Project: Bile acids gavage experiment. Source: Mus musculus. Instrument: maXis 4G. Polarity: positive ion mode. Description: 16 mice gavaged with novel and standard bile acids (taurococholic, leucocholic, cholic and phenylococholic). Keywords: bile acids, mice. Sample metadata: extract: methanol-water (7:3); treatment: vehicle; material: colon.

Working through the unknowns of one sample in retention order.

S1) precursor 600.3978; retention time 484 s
341.303 100 C21H41O3+
541.325 90 C27H51NaO7P+
104.107 51 C5H14NO+
155.010 34
146.981 28
542.328 21
342.302 20 C20H40NO3+
395.357 11 C28H45N+•
600.399 10 C30H60NNaO7P+ (precursor)
323.193 8
-> Probably LPC 22:1, C30H60NO7P, as [M+Na]+. Estimated probability 0.87.

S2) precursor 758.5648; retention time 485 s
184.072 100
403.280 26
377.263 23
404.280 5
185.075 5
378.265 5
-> Ion formula C42H81NO8P+; adduct and structure open.

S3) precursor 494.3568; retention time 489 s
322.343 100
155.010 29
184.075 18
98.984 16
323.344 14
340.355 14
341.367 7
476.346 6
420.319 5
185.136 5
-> Ion formula C25H53NO6P+; adduct and structure open. A better scan would help confirm this.

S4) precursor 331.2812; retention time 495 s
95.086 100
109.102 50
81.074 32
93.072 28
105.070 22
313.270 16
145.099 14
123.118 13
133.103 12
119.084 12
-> Ion formula C19H39O4+; adduct and structure open.

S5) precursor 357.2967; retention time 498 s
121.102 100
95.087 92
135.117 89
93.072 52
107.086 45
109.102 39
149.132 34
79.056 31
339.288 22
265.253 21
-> Ion formula C21H41O4+; adduct and structure open.

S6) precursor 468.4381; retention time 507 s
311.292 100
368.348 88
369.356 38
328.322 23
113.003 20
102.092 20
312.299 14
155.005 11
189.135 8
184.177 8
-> Ion formula C29H58NO3+; adduct and structure open. A better scan would help confirm this.

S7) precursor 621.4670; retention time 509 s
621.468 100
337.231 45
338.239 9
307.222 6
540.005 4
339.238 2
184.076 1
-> Best ion formula, uncertain: C35H66NaO7+. A better scan would help confirm this.

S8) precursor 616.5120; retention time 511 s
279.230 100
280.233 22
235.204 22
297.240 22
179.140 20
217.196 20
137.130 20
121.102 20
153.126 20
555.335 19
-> Best ion formula, uncertain: C35H70NO7+. A better scan would help confirm this.

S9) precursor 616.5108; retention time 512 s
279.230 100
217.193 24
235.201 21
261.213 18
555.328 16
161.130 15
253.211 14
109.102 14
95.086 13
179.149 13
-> Best ion formula, uncertain: C35H70NO7+.

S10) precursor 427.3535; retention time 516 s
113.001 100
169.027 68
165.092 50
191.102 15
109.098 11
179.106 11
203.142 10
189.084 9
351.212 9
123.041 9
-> Ion formula C29H47O2+; adduct and structure open. A better scan would help confirm this.

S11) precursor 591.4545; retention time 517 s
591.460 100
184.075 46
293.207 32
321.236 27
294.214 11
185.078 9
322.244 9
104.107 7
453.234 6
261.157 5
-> Fragments with one fitting formula: 104.107 C5H14NO+. Commonly read as 104.107 (choline), though other structures fit.

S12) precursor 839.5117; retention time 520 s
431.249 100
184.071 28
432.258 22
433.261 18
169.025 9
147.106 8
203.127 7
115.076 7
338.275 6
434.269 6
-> Best ion formula, uncertain: C42H77N2NaO11P+. This ion alone may not settle the call.

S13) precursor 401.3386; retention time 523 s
137.060 100 C8H9O2+
177.089 20
109.065 12 C7H9O+
191.109 10
138.063 10
135.083 7
163.073 6
149.097 5
178.095 5
-> Best ion formula, uncertain: C27H45O2+. A better scan would help confirm this. Estimated probability 0.89.
Structure candidates for C27H44O2 [M+H]+, most likely first: CC(=CCCC1(C)CCc2cc(O)cc(C)c2O1)CCCC(C)CCCC(C)C (0.27); none of these (0.73)

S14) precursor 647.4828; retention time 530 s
337.234 100 C18H34NaO4+
647.484 16 C37H68NaO7+ (precursor)
338.236 16
333.238 14
645.467 3
-> Best ion formula, uncertain: C37H68NaO7+. This ion alone may not settle the call. Estimated probability 0.68.

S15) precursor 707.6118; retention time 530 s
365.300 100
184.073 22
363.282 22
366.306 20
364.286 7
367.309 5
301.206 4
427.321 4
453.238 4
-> Ion formula C42H84NaO6+; adduct and structure open. A better scan would help confirm this.

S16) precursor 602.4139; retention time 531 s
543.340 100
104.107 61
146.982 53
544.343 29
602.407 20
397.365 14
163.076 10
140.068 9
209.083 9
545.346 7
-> Best ion formula, uncertain: C32H61NO7P+.

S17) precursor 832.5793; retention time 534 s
832.584 100 C46H84NNaO8P+ (precursor)
146.981 81 C2H5NaO4P+
773.508 72 C43H75NaO8P+
649.513 66
650.519 62
184.072 57
650.576 51
774.580 44
775.518 39
651.524 38
-> Probably PC O-38:5;O, C46H84NO8P, as [M+Na]+. A better scan would help confirm this. Estimated probability 0.71.

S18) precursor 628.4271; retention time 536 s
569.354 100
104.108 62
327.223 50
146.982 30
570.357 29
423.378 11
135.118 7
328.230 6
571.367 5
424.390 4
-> Best ion formula, uncertain: C32H64NNaO7P+. A better scan would help confirm this.

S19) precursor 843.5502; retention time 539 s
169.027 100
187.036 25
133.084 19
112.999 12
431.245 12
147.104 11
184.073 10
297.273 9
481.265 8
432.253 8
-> Unassigned.

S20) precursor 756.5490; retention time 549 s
184.072 100 C9H12O4+•
191.125 11
133.087 11
146.981 9
147.102 6 C7H15O3+
205.144 5 C10H21O4+
235.151 4
89.062 4
161.115 4
87.042 4
-> Best ion formula, uncertain: C42H79NO8P+. Estimated probability 0.89.

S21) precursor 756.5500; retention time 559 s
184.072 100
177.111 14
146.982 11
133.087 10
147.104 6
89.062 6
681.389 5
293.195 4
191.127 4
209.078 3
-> Best ion formula, uncertain: C42H79NO8P+.

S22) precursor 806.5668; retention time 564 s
184.073 100 C5H15NO4P+
146.984 16 C4H4O4P+
133.086 13
191.129 9 C9H19O4+
161.118 6 C8H17O3+
86.099 5
101.060 5 C5H9O2+
205.140 5
804.585 5
749.500 5
-> C46H81NO8P+; most likely C46H80NO8P as [M+H]+. No structure assigned. A better scan would help confirm this. Estimated probability 0.85.

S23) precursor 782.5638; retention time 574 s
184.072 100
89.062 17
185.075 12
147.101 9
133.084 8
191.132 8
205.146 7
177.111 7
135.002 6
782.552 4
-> Best ion formula, uncertain: C44H81NO8P+.

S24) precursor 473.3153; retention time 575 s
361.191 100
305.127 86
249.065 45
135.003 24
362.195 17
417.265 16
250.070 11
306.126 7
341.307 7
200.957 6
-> Best ion formula, uncertain: C29H46O3P+. This ion alone may not settle the call. Much of the strong signal is not assigned to this ion.

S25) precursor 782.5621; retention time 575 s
184.073 100 C5H15NO4P+
133.085 12
413.264 12 C19H42O7P+
146.980 11
782.568 10 C44H81NO8P+ (precursor)
205.141 9
599.496 8
393.297 8
177.113 8
117.097 7
-> Probably PC 36:4, C44H80NO8P, as [M+H]+. Estimated probability 0.76.

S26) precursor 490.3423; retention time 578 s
361.193 100 C21H30O3P+
305.127 44
417.250 39
149.061 33
362.195 13
249.064 11
306.134 11
307.264 11
135.004 7
181.088 7
-> Best ion formula, uncertain: C29H49NO3P+. Likely class: Benzene and substituted derivatives. A better scan would help confirm this. Estimated probability 0.74.

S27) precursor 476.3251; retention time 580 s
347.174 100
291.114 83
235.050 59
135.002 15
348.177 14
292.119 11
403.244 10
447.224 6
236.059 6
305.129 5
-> Ion formula C28H47NO3P+; adduct and structure open. A better scan would help confirm this.

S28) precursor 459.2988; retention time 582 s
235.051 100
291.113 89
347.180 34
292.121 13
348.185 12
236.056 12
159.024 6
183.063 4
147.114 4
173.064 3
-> Best ion formula, uncertain: C28H44O3P+. This ion alone may not settle the call.

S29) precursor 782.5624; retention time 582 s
184.073 100 C5H15NO4P+
146.982 13
177.108 10
323.147 7
191.128 7 C9H19O4+
133.083 7
237.114 6
782.571 6 C44H81NO8P+ (precursor)
325.166 5
311.143 5 C23H19O+
-> Probably PC 36:4, C44H80NO8P, as [M+H]+. Estimated probability 0.76.

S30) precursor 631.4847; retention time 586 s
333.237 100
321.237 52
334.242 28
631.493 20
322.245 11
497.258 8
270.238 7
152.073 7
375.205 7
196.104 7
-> Best ion formula, uncertain: C37H68NaO6+. A better scan would help confirm this.

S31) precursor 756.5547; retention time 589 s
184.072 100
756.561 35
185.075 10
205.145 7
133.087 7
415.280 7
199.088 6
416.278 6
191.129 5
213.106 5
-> Fragments with one fitting formula: 133.087 C6H13O3+.

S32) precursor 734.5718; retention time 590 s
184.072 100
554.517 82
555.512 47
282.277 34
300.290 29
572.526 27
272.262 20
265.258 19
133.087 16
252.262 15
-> Losses from the precursor: C6H10O5 to 572.526.

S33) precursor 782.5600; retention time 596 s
184.072 100 C9H12O4+•
146.981 23
147.102 12 C7H15O3+
780.555 9
185.087 9
213.111 9 C11H17O4+
177.108 8
111.123 7
202.124 7 C13H16NO+
599.497 7
-> Best ion formula, uncertain: C42H82NNaO8P+. Estimated probability 0.84.

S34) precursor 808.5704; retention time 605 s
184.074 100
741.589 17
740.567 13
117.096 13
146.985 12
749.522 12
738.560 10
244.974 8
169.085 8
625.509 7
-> Best ion formula, uncertain: C46H81NO8P+. The selected precursor is its M+2 isotope peak. Estimated probability 0.62.
